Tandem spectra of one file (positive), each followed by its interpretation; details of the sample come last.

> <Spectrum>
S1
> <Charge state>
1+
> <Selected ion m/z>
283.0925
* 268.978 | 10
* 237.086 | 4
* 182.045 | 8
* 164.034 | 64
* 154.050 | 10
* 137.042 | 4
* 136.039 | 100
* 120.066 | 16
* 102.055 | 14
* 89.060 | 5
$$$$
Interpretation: [M+H]+ of C12H14N2O6; a weak lead is N-(3-formamido-2-hydroxybenzoyl)-l-threonine, CC(O)C(NC(=O)c1cccc(NC=O)c1O)C(=O)O or something close to it. Estimated probability 0.51. RT = 209 s.
Assigned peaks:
- 182.045 C8H8NO4+
- 164.034 C8H6NO3+
- 154.050 C7H8NO3+
- 136.039 C7H6NO2+
- 120.066 C4H10NO3+
- 102.055 C4H8NO2+
- 89.060 C4H9O2+
Ranked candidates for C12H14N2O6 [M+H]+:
- N-(3-formamido-2-hydroxybenzoyl)-l-threonine, CC(O)C(NC(=O)c1cccc(NC=O)c1O)C(=O)O: 36%
- COC(=O)C(CO)NC(=O)c1cccc(NC=O)c1O: 5%
- CC(OC(=O)c1cccc(NC=O)c1O)C(N)C(=O)O (in silico): 4%
- none of these: 55%

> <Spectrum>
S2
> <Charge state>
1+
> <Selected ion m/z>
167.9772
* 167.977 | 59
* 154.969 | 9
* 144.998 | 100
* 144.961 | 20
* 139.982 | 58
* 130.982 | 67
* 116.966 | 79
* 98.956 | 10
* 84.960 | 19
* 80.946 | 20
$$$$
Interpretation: Likely inorganic or metal-containing ion. Estimated probability 0.80. RT = 210 s

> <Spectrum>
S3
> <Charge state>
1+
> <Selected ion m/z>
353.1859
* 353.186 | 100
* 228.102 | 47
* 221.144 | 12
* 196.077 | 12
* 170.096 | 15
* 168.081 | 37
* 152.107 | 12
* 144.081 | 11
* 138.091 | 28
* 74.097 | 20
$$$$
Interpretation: Likely formula C21H24N2O3 ([M+H]+, ion C21H25N2O3+). Estimated probability 0.96. RT = 210 s.
Assigned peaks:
- 353.186 C21H25N2O3+ (precursor)
- 228.102 C14H14NO2+
- 196.077 C13H10NO+
- 170.096 C12H12N+
- 168.081 C12H10N+
- 152.107 C9H14NO+
- 144.081 C10H10N+
- 138.091 C8H12NO+
- 74.097 C4H12N+
Ranked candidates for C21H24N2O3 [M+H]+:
- CCC12CC(C(=O)OC)C3=Nc4ccccc4C34CCN(CC3OC31)C42: 30%
- COC(=O)C12COC(C)C3=CCCN(CCc4c1[nH]c1ccccc41)C32: 19%
- COC(=O)C1=C2Nc3ccccc3C23CCN2CCC4OCCC4(C1)C23: 6%
- none of these: 45%

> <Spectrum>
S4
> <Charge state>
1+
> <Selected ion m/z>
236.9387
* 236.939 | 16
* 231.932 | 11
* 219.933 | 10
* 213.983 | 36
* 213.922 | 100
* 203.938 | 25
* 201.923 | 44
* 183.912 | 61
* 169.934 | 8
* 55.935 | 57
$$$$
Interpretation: Likely inorganic or metal-containing ion. Estimated probability 0.80. RT = 210 s

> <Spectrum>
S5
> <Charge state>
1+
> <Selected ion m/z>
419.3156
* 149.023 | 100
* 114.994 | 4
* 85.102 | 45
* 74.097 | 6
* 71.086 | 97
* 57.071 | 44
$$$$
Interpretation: Likely formula C26H42O4 ([M+H]+, ion C26H43O4+). Estimated probability 0.98. RT = 211 s.
Assigned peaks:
- 149.023 C8H5O3+
- 85.102 C6H13+
- 71.086 C5H11+
- 57.071 C4H9+
Ranked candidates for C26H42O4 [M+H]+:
- Diisononyl phthalate, CC(C)CCCCCCOC(=O)c1ccccc1C(=O)OCCCCCCC(C)C: 30%
- Bis(3,5,5-trimethylhexyl) phthalate, CC(CCOC(=O)c1ccccc1C(=O)OCCC(C)CC(C)(C)C)CC(C)(C)C: 5%
- bis(2,4-dimethylheptyl) benzene-1,2-dicarboxylate, CCCC(C)CC(C)COC(=O)c1ccccc1C(=O)OCC(C)CC(C)CCC: 3%
- none of these: 62%

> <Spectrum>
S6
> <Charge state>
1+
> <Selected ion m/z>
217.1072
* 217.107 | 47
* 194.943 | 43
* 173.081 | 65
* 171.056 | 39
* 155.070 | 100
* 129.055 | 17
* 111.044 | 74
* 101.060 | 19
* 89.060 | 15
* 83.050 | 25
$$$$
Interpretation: Tentatively Lactone G (AA-DEG), O=C1CCCCC(=O)OCCOCCO1 (C10H16O5, [M+H]+). Estimated probability 0.60. RT = 212 s.
Assigned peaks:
- 217.107 C10H17O5+ (precursor)
- 173.081 C8H13O4+
- 155.070 C8H11O3+
- 129.055 C6H9O3+
- 111.044 C6H7O2+
- 101.060 C5H9O2+
- 89.060 C4H9O2+
- 83.050 C5H7O+
Ranked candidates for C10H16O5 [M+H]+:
- Lactone G (AA-DEG), O=C1CCCCC(=O)OCCOCCO1: 60%
- none of these: 40%

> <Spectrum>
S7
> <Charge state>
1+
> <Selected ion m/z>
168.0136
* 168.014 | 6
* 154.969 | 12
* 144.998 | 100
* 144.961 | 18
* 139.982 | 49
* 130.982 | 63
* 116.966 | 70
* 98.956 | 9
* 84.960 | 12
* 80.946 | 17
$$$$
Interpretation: Likely inorganic or metal-containing ion. Estimated probability 0.80. RT = 212 s

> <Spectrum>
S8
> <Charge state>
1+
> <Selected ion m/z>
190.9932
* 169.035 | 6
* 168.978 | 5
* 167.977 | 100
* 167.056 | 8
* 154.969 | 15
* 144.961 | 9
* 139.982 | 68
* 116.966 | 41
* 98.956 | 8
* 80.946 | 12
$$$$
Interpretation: Likely inorganic or metal-containing ion. Estimated probability 0.80. RT = 213 s

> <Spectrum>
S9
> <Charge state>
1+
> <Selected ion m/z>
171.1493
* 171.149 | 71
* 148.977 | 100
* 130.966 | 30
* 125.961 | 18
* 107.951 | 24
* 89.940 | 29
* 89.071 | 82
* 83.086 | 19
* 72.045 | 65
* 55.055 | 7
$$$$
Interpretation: Best ion formula, uncertain: C9H19N2O+. RT = 214 s

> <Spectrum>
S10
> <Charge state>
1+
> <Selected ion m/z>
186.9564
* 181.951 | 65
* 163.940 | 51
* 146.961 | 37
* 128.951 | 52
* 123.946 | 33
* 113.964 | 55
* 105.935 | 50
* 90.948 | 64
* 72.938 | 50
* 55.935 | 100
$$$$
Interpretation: Likely inorganic or metal-containing ion. Estimated probability 0.80. RT = 214 s

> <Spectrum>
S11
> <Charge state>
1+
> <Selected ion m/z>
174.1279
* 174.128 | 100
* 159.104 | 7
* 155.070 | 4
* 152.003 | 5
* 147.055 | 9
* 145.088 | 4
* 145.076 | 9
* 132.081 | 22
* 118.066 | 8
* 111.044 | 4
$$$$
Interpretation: Tentatively 2,2,4-Trimethyl-1,2-dihydroquinoline, CC1=CC(C)(C)Nc2ccccc21 (C12H15N, [M+H]+). RT = 215 s

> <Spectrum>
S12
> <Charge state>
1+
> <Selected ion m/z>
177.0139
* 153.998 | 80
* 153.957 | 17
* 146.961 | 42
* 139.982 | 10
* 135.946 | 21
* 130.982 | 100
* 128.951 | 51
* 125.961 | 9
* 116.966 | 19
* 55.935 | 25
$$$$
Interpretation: Likely inorganic or metal-containing ion. Estimated probability 0.80. RT = 215 s

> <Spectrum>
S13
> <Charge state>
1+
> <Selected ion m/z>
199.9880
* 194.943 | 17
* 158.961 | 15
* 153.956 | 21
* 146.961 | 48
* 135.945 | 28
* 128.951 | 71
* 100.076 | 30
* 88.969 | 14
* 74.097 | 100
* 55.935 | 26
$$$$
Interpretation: Likely inorganic or metal-containing ion. Estimated probability 0.80. RT = 216 s

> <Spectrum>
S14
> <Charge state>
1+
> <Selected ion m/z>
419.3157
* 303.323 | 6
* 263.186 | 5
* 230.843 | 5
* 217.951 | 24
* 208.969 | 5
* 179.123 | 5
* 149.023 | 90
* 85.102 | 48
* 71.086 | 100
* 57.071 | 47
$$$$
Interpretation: Likely formula C26H42O4 ([M+H]+, ion C26H43O4+). Estimated probability 0.96. RT = 216 s.
Assigned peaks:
- 149.023 C8H5O3+
- 85.102 C6H13+
- 71.086 C5H11+
- 57.071 C4H9+
Ranked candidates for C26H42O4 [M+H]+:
- Diisononyl phthalate, CC(C)CCCCCCOC(=O)c1ccccc1C(=O)OCCCCCCC(C)C: 30%
- Bis(3,5,5-trimethylhexyl) phthalate, CC(CCOC(=O)c1ccccc1C(=O)OCCC(C)CC(C)(C)C)CC(C)(C)C: 5%
- bis(2,4-dimethylheptyl) benzene-1,2-dicarboxylate, CCCC(C)CC(C)COC(=O)c1ccccc1C(=O)OCC(C)CC(C)CCC: 3%
- none of these: 62%

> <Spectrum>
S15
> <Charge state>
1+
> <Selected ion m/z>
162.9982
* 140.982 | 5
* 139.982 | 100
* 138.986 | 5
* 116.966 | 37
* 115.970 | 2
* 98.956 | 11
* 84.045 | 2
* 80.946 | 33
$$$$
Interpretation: Likely inorganic or metal-containing ion. Estimated probability 0.80. RT = 217 s

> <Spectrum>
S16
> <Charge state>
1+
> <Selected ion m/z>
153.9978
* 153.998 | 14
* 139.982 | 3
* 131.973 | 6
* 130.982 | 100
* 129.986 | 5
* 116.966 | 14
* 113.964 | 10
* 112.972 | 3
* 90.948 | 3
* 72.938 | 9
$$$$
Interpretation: Likely inorganic or metal-containing ion. Estimated probability 0.80. RT = 217 s

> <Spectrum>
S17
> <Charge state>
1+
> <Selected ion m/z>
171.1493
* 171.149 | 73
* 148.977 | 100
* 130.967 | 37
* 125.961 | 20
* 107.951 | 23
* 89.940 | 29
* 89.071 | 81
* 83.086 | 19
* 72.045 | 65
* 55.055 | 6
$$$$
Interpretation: Best ion formula, uncertain: C9H19N2O+. RT = 219 s

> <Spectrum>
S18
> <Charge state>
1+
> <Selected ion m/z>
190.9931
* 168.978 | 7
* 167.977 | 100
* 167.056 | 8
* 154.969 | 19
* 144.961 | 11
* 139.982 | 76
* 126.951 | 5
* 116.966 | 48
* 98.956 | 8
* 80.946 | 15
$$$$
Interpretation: Likely inorganic or metal-containing ion. Estimated probability 0.80. RT = 219 s

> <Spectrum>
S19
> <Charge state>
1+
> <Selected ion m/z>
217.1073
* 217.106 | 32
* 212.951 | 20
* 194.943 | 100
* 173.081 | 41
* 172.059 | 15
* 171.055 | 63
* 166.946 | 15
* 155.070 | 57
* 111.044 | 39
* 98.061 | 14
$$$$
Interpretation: Ion formula C10H17O5+; adduct and structure open. This scan alone may not settle the call. Some main peaks are unassigned, so the spectrum may be mixed. RT = 220 s

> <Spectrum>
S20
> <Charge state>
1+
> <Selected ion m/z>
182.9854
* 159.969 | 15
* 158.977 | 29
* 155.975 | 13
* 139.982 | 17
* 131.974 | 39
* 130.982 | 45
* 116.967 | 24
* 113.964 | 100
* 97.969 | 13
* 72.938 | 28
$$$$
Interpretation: Likely inorganic or metal-containing ion. Estimated probability 0.65. RT = 220 s

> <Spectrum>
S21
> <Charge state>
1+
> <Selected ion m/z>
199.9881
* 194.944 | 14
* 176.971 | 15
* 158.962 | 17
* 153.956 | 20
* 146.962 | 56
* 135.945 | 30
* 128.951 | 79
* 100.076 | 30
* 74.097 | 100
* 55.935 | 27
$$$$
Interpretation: Likely inorganic or metal-containing ion. Estimated probability 0.80. RT = 222 s

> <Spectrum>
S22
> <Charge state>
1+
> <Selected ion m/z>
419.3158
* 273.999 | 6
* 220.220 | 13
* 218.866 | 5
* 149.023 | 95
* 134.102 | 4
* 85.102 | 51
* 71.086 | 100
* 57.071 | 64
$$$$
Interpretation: Likely formula C26H42O4 ([M+H]+, ion C26H43O4+). Class: Benzene and substituted derivatives. Estimated probability 0.97. RT = 222 s.
Assigned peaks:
- 149.023 C8H5O3+
- 85.102 C6H13+
- 71.086 C5H11+
- 57.071 C4H9+
Ranked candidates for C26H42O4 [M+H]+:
- Diisononyl phthalate, CC(C)CCCCCCOC(=O)c1ccccc1C(=O)OCCCCCCC(C)C: 30%
- Bis(3,5,5-trimethylhexyl) phthalate, CC(CCOC(=O)c1ccccc1C(=O)OCCC(C)CC(C)(C)C)CC(C)(C)C: 5%
- bis(2,4-dimethylheptyl) benzene-1,2-dicarboxylate, CCCC(C)CC(C)COC(=O)c1ccccc1C(=O)OCC(C)CC(C)CCC: 3%
- none of these: 62%

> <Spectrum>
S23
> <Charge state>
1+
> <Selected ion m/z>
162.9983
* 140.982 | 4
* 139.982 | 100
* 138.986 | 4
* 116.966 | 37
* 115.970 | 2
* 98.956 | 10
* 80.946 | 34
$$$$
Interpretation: Likely inorganic or metal-containing ion. Estimated probability 0.80. RT = 223 s

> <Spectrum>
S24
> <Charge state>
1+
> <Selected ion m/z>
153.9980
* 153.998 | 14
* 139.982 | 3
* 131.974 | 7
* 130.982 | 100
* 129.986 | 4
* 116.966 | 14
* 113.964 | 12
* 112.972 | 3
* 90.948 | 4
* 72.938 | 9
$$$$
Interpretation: Likely inorganic or metal-containing ion. Estimated probability 0.80. RT = 223 s

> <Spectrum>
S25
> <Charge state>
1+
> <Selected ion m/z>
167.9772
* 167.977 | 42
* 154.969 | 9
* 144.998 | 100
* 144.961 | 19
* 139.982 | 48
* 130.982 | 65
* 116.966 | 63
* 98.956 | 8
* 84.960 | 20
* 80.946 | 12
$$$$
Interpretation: Likely inorganic or metal-containing ion. Estimated probability 0.80. RT = 223 s

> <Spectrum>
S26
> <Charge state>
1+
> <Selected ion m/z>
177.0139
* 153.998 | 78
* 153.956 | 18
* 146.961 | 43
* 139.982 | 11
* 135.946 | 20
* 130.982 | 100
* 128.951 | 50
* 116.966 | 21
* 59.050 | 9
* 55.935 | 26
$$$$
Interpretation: Likely inorganic or metal-containing ion. Estimated probability 0.80. RT = 223 s

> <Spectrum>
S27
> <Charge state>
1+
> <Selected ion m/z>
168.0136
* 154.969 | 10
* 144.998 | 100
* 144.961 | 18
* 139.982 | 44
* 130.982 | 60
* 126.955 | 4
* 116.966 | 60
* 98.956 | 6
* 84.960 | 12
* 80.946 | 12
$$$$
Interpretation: Likely inorganic or metal-containing ion. Estimated probability 0.80. RT = 224 s

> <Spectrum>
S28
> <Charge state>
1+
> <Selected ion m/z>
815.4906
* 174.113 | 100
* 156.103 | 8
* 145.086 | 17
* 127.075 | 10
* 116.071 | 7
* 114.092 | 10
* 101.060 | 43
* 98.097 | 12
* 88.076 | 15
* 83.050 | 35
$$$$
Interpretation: Tentatively COC1C(O)CC(=O)OC(C)CC=CC=CC(OC2CCC(N)C(C)O2)C(C)CC(CC=O)C1OC1OC(C)C(OC2CC(C)(O)C(O)C(C)O2)C(N(C)C)C1O (C41H70N2O14, [M+H]+). Class: Organooxygen compounds. Estimated probability 0.60. RT = 224 s.
Assigned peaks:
- 174.113 C8H16NO3+
- 156.103 C8H14NO2+
- 145.086 C7H13O3+
- 127.075 C7H11O2+
- 116.071 C5H10NO2+
- 114.092 C6H12NO+
- 101.060 C5H9O2+
- 98.097 C6H12N+
- 88.076 C4H10NO+
- 83.050 C5H7O+
Ranked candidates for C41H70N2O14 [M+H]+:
- COC1C(O)CC(=O)OC(C)CC=CC=CC(OC2CCC(N)C(C)O2)C(C)CC(CC=O)C1OC1OC(C)C(OC2CC(C)(O)C(O)C(C)O2)C(N(C)C)C1O: 60%
- none of these: 40%

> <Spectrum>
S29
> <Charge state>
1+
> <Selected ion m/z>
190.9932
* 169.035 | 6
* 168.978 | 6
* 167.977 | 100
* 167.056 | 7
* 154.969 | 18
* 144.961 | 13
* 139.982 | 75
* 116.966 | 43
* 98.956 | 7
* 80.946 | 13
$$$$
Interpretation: Likely inorganic or metal-containing ion. Estimated probability 0.80. RT = 225 s

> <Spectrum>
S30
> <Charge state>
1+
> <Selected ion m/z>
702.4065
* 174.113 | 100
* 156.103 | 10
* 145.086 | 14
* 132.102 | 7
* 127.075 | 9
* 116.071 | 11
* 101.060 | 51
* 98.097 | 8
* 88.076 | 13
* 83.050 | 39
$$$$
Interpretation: Likely Turimycin, COC1C(O)CC(=O)OC(C)CC=CC=CC(O)C(C)CC(CC=O)C1OC1OC(C)C(OC2CC(C)(O)C(O)C(C)O2)C(N(C)C)C1O (C35H59NO13, [M+H]+). Class: Organooxygen compounds. Estimated probability 0.78. RT = 226 s.
Assigned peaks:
- 174.113 C8H16NO3+
- 156.103 C8H14NO2+
- 145.086 C7H13O3+ from *C1CC(C)(O)C(O)C(C)O1
- 132.102 C6H14NO2+
- 127.075 C7H11O2+
- 116.071 C5H10NO2+
- 101.060 C5H9O2+
- 98.097 C6H12N+
- 88.076 C4H10NO+
- 83.050 C5H7O+
Ranked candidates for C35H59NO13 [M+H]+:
- Turimycin, COC1C(O)CC(=O)OC(C)CC=CC=CC(O)C(C)CC(CC=O)C1OC1OC(C)C(OC2CC(C)(O)C(O)C(C)O2)C(N(C)C)C1O: 78%
- none of these: 22%

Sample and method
Acquired on: Q Exactive HF
Preparation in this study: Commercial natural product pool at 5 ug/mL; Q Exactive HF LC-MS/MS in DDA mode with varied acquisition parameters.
Dose: 5 ug/mL
Method: DDA, isolation window setting 2
Material: commercial natural products pool
Data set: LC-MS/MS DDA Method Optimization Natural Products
Keywords: Natural compounds, Parameters, DDA
Repository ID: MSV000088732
